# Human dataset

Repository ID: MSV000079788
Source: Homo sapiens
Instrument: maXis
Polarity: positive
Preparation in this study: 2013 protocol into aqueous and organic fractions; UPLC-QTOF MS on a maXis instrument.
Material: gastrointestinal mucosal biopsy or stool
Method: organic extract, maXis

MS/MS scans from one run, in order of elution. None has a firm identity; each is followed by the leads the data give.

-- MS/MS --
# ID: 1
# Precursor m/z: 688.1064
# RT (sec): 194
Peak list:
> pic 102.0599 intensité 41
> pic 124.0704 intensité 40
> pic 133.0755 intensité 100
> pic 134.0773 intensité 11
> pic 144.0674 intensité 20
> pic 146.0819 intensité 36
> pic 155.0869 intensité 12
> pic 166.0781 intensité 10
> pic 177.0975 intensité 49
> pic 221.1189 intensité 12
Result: By mass alone: 146.0819 C6H12NO3+, 133.0755 C8H9N2+.

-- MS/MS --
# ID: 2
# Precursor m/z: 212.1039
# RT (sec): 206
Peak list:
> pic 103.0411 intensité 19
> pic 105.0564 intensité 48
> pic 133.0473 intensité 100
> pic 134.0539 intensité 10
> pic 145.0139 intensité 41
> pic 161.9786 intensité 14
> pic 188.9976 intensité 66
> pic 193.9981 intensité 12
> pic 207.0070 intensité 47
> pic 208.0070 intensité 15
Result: No annotation.

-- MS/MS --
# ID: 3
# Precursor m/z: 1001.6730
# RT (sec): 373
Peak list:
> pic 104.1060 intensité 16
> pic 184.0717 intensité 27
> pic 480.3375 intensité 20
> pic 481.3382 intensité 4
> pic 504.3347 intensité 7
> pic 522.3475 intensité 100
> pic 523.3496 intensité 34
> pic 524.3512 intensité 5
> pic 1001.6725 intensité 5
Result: Best ion formula, uncertain: C58H94N2NaO10+. This ion alone may not settle the call. Much of the strong signal is not assigned to this ion.

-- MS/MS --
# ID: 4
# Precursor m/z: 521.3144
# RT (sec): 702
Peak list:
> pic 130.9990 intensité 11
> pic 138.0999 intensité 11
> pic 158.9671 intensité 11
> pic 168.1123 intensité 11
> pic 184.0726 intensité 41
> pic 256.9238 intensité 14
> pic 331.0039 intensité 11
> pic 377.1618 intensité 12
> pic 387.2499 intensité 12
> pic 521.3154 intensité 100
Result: By mass alone: 168.1123 C8H14N3O+.
